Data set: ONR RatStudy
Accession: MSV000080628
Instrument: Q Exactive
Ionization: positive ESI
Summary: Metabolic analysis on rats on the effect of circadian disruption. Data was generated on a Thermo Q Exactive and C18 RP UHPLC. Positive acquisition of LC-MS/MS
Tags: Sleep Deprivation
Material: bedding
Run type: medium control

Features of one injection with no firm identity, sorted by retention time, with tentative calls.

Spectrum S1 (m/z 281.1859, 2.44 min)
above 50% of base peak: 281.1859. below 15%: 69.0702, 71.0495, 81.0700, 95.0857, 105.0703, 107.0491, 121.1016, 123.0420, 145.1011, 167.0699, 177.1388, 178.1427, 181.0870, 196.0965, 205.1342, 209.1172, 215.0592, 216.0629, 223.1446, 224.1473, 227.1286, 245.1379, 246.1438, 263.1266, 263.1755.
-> Ion C15H25N2O3+, likely [M+H]+ of C15H24N2O3; structure open.
Fragment ions: 69.0702 C5H9+; 71.0495 C4H7O+; 81.0700 C6H9+; 95.0857 C7H11+; 105.0703 C8H9+; 107.0491 C7H7O+; 121.1016 C9H13+; 145.1011 C11H13+; 167.0699 C9H11O3+; 177.1388 C11H17N2+; 181.0870 C10H13O3+; 196.0965 C10H14NO3+ (C5H11N lost); 205.1342 C12H17N2O+ (C3H8O2 lost); 209.1172 C12H17O3+ (C3H8N2 lost); 223.1446 C12H19N2O2+ (C3H6O lost); 263.1755 C15H23N2O2+ (H2O lost); 281.1859 C15H25N2O3+ (precursor)

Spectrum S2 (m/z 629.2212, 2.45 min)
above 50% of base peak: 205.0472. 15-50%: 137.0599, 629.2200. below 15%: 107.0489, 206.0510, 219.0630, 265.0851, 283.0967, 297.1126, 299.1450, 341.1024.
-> Ion C30H38NaO13+, likely [M+Na]+ of C30H38O13; structure open.
Fragment ions: 137.0599 C8H9O2+; 205.0472 C9H10NaO4+; 219.0630 C10H12NaO4+; 629.2200 C30H38NaO13+ (precursor)

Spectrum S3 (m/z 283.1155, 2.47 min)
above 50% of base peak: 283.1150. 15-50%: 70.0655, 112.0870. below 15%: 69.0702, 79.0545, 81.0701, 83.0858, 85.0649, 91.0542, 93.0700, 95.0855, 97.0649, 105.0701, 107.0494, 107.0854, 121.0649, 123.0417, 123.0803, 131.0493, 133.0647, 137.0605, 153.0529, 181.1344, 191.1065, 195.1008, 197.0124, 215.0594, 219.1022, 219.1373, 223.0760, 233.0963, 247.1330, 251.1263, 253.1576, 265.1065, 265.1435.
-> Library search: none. No formula scored well. Neutral losses: H2O to 265.1065. By mass alone: 107.0854 C8H11+, 105.0701 C8H9+, 95.0855 C7H11+, 93.0700 C7H9+, 81.0701 C6H9+, 70.0655 C4H8N+, 69.0702 C5H9+.

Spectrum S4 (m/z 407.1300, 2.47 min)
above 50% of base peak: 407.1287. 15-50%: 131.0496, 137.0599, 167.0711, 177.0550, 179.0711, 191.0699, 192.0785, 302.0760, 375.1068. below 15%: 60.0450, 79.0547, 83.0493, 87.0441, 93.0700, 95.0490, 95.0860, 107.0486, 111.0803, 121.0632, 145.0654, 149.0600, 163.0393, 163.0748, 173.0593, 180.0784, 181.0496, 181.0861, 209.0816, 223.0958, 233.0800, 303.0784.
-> Ion formula probably C18H24NaO9+. Another ion of the same compound would help confirm this.
Fragment ions: 79.0547 C6H7+; 83.0493 C5H7O+; 87.0441 C4H7O2+; 93.0700 C7H9+; 95.0490 C6H7O+; 95.0860 C7H11+; 107.0486 C7H7O+; 111.0803 C7H11O+; 121.0632 C6H10NaO+; 131.0496 C9H7O+; 137.0599 C8H9O2+; 145.0654 C10H9O+; 149.0600 C9H9O2+; 163.0393 C9H7O3+; 163.0748 C10H11O2+; 167.0711 C9H11O3+; 173.0593 C11H9O2+; 177.0550 C10H9O3+; 179.0711 C10H11O3+; 180.0784 C10H12O3+•; 181.0496 C9H9O4+; 181.0861 C10H13O3+; 191.0699 C11H11O3+; 192.0785 C11H12O3+•; 209.0816 C11H13O4+; 223.0958 C12H15O4+; 302.0760 C14H15NaO6+•; 375.1068 C17H20NaO8+ (CH4O lost); 407.1287 C18H24NaO9+ (precursor)

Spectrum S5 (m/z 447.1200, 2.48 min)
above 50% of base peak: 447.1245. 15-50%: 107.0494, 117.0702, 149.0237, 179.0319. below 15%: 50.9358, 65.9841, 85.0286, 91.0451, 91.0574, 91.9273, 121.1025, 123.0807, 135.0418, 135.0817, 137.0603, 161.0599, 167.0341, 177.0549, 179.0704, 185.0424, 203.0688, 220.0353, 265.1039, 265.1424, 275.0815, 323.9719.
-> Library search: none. No formula scored well. By mass alone: 117.0702 C9H9+, 85.0286 C4H5O2+.

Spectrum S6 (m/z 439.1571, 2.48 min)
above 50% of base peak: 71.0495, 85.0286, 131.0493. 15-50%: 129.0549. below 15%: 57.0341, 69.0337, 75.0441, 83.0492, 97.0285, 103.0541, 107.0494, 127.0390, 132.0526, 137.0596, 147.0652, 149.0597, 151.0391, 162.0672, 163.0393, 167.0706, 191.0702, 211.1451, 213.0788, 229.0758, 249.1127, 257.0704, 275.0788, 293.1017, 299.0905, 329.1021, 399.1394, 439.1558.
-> Tentatively CC1OC(OCC2OC(OC(=O)C=Cc3ccccc3)C(O)C(O)C2O)C(O)C(O)C1O or a related isomer (C21H28O11, [M+H-H2O]+). Likely class: Cinnamic acids and derivatives.
Structure candidates for C21H28O11 [M+H-H2O]+, most likely first: CC1OC(OCC2OC(OC(=O)C=Cc3ccccc3)C(O)C(O)C2O)C(O)C(O)C1O, p=0.34; other, p=0.66
Fragment ions: 71.0495 C4H7O+; 85.0286 C4H5O2+; 103.0541 C8H7+; 127.0390 C6H7O3+; 129.0549 C6H9O3+; 131.0493 C9H7O+; 137.0596 C8H9O2+; 149.0597 C9H9O2+; 151.0391 C8H7O3+; 163.0393 C9H7O3+; 249.1127 C14H17O4+; 293.1017 C15H17O6+; 329.1021 C18H17O6+; 439.1558 C21H27O10+ (precursor)

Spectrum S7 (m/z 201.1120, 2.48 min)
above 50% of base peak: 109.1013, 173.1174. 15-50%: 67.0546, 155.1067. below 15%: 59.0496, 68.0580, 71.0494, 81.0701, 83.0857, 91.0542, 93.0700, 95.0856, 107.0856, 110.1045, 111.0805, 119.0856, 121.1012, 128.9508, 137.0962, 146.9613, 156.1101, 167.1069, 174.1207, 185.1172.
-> Tentatively Camphoric acid, CC1(C(=O)O)CCC(C(=O)O)C1(C)C (C10H16O4, [M+H]+).
Structure candidates for C10H16O4 [M+H]+, most likely first: Camphoric acid, CC1(C(=O)O)CCC(C(=O)O)C1(C)C, p=0.61; other, p=0.39
Fragment ions: 67.0546 C5H7+; 81.0701 C6H9+; 83.0857 C6H11+; 95.0856 C7H11+; 109.1013 C8H13+ (C2H4O4 lost); 119.0856 C9H11+ (CH6O4 lost); 137.0962 C9H13O+ (CH2O2 + H2O lost); 155.1067 C9H15O2+ (CH2O2 lost); 173.1174 C9H17O3+ (CO lost)

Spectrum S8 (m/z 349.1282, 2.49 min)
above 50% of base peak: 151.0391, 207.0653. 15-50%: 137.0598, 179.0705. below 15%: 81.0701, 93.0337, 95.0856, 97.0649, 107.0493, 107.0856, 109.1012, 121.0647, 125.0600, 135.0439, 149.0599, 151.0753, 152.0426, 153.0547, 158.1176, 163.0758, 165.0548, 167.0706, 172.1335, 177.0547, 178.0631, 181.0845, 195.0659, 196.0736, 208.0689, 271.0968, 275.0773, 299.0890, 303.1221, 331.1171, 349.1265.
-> Ion C18H21O7+, likely [M+H]+ of C18H20O7; structure open.
Fragment ions: 93.0337 C6H5O+; 107.0856 C8H11+; 137.0598 C8H9O2+; 149.0599 C9H9O2+; 151.0391 C8H7O3+; 151.0753 C9H11O2+; 153.0547 C8H9O3+; 167.0706 C9H11O3+; 177.0547 C10H9O3+; 178.0631 C10H10O3+•; 179.0705 C10H11O3+; 207.0653 C11H11O4+; 271.0968 C16H15O4+ (C2H6O3 lost); 303.1221 C17H19O5+ (CH2O2 lost); 331.1171 C18H19O6+ (H2O lost); 349.1265 C18H21O7+ (precursor)

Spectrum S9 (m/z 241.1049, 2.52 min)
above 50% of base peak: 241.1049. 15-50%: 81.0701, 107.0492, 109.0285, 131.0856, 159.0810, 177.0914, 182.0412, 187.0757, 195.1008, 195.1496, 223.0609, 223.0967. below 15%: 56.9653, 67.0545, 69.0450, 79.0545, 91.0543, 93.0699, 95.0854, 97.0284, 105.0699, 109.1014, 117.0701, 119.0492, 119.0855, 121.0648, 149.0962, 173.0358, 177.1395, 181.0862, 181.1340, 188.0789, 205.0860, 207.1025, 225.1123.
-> Composition C10H18NaO5+; not identified further. Another ion of the same compound would help confirm this.

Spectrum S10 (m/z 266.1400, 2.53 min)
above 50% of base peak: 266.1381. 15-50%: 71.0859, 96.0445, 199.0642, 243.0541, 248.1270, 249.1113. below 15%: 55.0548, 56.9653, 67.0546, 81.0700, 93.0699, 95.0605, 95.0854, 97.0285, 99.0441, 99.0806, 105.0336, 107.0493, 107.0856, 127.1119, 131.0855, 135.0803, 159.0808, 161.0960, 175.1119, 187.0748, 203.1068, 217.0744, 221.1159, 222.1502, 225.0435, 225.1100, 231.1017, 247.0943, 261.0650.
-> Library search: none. Candidate ion formulas, none certain: C14H20NO4+ (score 0.71, explains 76%). Under C14H20NO4+: assigned ions: 249.1113 C14H17O4+, 248.1270 C14H18NO3+, 231.1017 C14H15O3+, 222.1502 C13H20NO2+, 221.1159 C13H17O3+, 203.1068 C13H15O2+, 187.0748 C12H11O2+, 175.1119 C12H15O+, 161.0960 C11H13O+, 159.0808 C11H11O+, 135.0803 C9H11O+, 131.0855 C10H11+, 127.1119 C8H15O+, 107.0856 C8H11+, 107.0493 C7H7O+, 105.0336 C7H5O+, 99.0806 C6H11O+, 99.0441 C5H7O2+, 97.0285 C5H5O2+, 95.0854 C7H11+, 93.0699 C7H9+, 81.0700 C6H9+, 71.0859 C5H11+, 67.0546 C5H7+, 55.0548 C4H7+. Neutral losses: CO2 to 222.1502.

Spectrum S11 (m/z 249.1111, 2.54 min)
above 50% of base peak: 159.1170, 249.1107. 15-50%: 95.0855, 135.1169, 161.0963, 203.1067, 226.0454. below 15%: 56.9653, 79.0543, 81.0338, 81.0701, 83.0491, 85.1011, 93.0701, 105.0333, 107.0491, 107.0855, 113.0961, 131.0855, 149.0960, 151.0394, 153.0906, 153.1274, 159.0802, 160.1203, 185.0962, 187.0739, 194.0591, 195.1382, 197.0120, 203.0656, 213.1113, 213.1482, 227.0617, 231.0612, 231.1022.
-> Ion C14H17O4+, likely [M+H]+ of C14H16O4; structure open.
Structure candidates for C14H16O4 [M+H]+, most likely first: Gelastatin B, CC=CC=CC=C1C=C(CCC(=O)O)C(=O)OC1, p=0.07; Dykellic acid, C=C1C=C(CCC(=O)O)C(=O)OC1C=CC=CC, p=0.05; Mycorradicin, CC(C=CC(=O)O)=CC=CC=C(C)C=CC(=O)O, p=0.05; other, p=0.83
Fragment ions: 79.0543 C6H7+; 81.0338 C5H5O+; 81.0701 C6H9+; 83.0491 C5H7O+; 85.1011 C6H13+; 93.0701 C7H9+; 95.0855 C7H11+; 105.0333 C7H5O+; 107.0491 C7H7O+; 107.0855 C8H11+; 113.0961 C7H13O+; 131.0855 C10H11+; 135.1169 C10H15+; 149.0960 C10H13O+; 151.0394 C8H7O3+ (C6H10O lost); 153.0906 C9H13O2+ (C5H4O2 lost); 159.0802 C11H11O+ (C3H6O3 lost); 159.1170 C12H15+ (C2H2O4 lost); 161.0963 C11H13O+ (C3H4O3 lost); 185.0962 C13H13O+ (CH2O2 + H2O lost); 203.1067 C13H15O2+ (CH2O2 lost); 231.1022 C14H15O3+ (H2O lost); 249.1107 C14H17O4+ (precursor)

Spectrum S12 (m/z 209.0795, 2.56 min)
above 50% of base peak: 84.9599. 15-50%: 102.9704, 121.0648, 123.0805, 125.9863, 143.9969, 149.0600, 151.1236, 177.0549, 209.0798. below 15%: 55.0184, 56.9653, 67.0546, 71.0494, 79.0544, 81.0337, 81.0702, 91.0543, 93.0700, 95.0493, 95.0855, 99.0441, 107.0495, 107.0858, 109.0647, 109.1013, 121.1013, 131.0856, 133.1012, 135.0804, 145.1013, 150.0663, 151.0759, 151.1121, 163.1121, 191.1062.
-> Ion formula probably C9H14NaO4+.

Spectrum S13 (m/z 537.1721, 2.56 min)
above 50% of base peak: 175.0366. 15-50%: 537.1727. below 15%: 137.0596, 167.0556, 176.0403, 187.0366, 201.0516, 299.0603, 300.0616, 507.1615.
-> Ion C27H30NaO10+, likely [M+Na]+ of C27H30O10; structure open.
Structure candidates for C27H30O10 [M+Na]+, most likely first: COc1cc(C(CO)C(=O)c2ccc(OC(CO)C(O)c3ccc(O)c(OC)c3)c(OC)c2)ccc1O, p=0.23; other, p=0.77
Fragment ions: 137.0596 C8H9O2+; 175.0366 C8H8NaO3+; 507.1615 C26H28NaO9+ (CH2O lost); 537.1727 C27H30NaO10+ (precursor)

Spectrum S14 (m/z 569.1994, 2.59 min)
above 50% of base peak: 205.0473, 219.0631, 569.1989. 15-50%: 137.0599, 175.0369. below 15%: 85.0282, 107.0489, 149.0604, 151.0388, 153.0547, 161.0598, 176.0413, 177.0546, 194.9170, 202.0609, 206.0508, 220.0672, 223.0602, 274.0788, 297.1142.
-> Ion formula probably C28H34NaO11+.
Fragment ions: 137.0599 C8H9O2+; 161.0598 C10H9O2+; 175.0369 C8H8NaO3+; 205.0473 C9H10NaO4+; 219.0631 C10H12NaO4+; 569.1989 C28H34NaO11+ (precursor)

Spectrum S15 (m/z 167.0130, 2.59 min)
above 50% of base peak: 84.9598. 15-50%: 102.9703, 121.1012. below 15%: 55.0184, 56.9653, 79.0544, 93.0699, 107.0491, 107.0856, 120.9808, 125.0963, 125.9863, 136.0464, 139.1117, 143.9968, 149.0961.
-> Probably not a sample metabolite as such: calcium adduct ion, CaC5H7N2O2+. A better scan would help confirm this.

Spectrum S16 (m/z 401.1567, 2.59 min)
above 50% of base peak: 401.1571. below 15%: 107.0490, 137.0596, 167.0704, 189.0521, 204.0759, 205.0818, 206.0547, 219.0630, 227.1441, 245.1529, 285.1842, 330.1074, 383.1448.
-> Ion C20H26NaO7+, likely [M+Na]+ of C20H26O7; structure open.
Structure candidates for C20H26O7 [M+Na]+, most likely first: 4,7,9,9'-Tetrahydroxy-3,3'-dimethoxy-8-O-4'-neolignan, COc1cc(C(O)C(CO)Oc2ccc(CCCO)cc2OC)ccc1O, p=0.48; other, p=0.52
Fragment ions: 107.0490 C7H7O+; 137.0596 C8H9O2+; 167.0704 C9H11O3+; 189.0521 C9H10NaO3+; 204.0759 C10H13NaO3+•; 219.0630 C10H12NaO4+; 227.1441 C16H19O+; 383.1448 C20H24NaO6+ (H2O lost); 401.1571 C20H26NaO7+ (precursor)
